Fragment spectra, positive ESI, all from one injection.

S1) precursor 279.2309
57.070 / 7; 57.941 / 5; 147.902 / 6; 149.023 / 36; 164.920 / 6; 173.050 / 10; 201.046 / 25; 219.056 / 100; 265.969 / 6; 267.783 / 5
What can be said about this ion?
The ion is C18H31O2+. A better scan would help confirm this. The spectrum may be mixed. Retention time: 12.5 min. Collision energy 35.

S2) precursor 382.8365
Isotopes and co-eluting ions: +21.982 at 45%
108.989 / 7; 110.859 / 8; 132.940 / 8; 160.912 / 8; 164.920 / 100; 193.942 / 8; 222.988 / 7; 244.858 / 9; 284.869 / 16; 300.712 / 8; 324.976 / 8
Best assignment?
Likely inorganic or metal-containing ion. (p = 0.65). Retention time: 12.6 min. Collision energy 35.

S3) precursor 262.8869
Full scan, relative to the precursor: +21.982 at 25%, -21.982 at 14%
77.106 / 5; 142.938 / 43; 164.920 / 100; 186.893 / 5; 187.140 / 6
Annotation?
Likely inorganic or metal-containing ion. (p = 0.65). Retention time: 12.6 min. Collision energy 35.

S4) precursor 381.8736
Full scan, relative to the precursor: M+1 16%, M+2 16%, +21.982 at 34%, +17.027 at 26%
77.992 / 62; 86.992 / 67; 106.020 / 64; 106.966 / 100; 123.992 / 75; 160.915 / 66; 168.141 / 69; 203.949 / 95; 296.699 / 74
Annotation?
Likely inorganic or metal-containing ion. A better scan would help confirm this. (p = 0.78). Retention time: 12.6 min. Collision energy 35.

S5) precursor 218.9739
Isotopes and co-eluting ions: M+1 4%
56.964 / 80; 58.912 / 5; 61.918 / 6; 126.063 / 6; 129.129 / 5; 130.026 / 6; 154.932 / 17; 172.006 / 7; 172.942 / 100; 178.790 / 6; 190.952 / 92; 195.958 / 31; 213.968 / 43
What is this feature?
Likely inorganic or metal-containing ion. (p = 0.80). Retention time: 12.6 min. Collision energy 35.

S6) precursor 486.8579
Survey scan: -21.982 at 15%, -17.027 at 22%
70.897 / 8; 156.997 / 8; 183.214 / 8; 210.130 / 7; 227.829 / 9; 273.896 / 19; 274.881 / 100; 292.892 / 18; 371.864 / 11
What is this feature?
Likely inorganic or metal-containing ion. (p = 0.80). Retention time: 12.6 min. Collision energy 35.

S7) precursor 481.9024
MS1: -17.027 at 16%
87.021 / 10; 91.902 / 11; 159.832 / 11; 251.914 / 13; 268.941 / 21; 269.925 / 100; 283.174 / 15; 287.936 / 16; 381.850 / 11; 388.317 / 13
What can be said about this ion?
Likely inorganic or metal-containing ion. (p = 0.65). Retention time: 12.6 min. Collision energy 35.

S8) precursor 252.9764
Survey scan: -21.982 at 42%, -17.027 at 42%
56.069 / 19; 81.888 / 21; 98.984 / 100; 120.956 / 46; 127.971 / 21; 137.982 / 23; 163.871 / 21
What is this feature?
Likely inorganic or metal-containing ion. A better scan would help confirm this. (p = 0.78). Retention time: 12.6 min. Collision energy 35.

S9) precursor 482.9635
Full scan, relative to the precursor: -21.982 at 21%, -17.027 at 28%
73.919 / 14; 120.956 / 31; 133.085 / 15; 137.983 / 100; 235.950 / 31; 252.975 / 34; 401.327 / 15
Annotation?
Likely inorganic or metal-containing ion. (p = 0.80). Retention time: 12.6 min. Collision energy 35.

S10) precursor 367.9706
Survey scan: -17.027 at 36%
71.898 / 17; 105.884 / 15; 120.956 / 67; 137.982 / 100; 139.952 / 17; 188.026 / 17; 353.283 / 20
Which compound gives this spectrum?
Likely inorganic or metal-containing ion. (p = 0.65). Retention time: 12.6 min. Collision energy 35.

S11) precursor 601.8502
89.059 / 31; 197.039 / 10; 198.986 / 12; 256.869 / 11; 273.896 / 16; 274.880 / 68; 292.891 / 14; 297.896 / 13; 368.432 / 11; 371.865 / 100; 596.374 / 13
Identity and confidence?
Likely inorganic or metal-containing ion. (p = 0.80) The spectrum may be mixed. Retention time: 12.6 min. Collision energy 35.

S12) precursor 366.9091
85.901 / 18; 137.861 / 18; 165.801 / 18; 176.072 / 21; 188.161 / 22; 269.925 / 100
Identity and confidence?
Likely inorganic or metal-containing ion. (p = 0.65). Retention time: 12.6 min. Collision energy 35.

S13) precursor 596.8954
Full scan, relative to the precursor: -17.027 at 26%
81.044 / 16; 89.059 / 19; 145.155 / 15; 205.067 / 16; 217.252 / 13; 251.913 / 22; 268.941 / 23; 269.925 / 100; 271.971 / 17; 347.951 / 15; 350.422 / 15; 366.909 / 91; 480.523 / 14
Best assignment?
Likely inorganic or metal-containing ion. (p = 0.65). Retention time: 12.6 min. Collision energy 35.

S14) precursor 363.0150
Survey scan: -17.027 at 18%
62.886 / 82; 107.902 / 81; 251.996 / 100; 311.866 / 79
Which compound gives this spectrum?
Likely inorganic or metal-containing ion. (p = 0.65). Retention time: 12.6 min. Collision energy 35.

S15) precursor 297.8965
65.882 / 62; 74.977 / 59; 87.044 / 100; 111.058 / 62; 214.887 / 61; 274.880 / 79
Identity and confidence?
Likely inorganic or metal-containing ion. (p = 0.65). Retention time: 12.7 min. Collision energy 35.

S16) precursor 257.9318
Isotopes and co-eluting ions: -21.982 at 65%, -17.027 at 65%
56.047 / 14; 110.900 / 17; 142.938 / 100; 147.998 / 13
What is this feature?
Likely inorganic or metal-containing ion. (p = 0.65). Retention time: 12.7 min. Collision energy 35.

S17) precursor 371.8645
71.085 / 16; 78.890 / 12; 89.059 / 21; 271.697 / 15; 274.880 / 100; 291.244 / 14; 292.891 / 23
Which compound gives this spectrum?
Formula: undetermined. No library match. Retention time: 12.7 min. Collision energy 35.

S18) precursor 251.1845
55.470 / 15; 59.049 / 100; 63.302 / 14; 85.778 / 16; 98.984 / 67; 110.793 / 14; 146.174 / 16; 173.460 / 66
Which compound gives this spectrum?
Ion formula probably C12H27O5+. Some main peaks are unassigned, so the spectrum may be mixed. The spectrum may be mixed. Retention time: 12.7 min. Collision energy 35.

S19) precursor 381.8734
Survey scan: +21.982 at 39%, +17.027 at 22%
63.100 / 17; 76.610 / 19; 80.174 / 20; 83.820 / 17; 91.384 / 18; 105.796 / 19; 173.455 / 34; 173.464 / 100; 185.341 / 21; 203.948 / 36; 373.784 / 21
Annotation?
Likely inorganic or metal-containing ion. A better scan would help confirm this. (p = 0.78). Retention time: 12.7 min. Collision energy 35.

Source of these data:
Mass spectrometer: Obitrap ID-X Tribrid
Method: HILIC, positive ESI, metabolomics
Run type: pooled QC
Sample metadata: material: Bone
Title: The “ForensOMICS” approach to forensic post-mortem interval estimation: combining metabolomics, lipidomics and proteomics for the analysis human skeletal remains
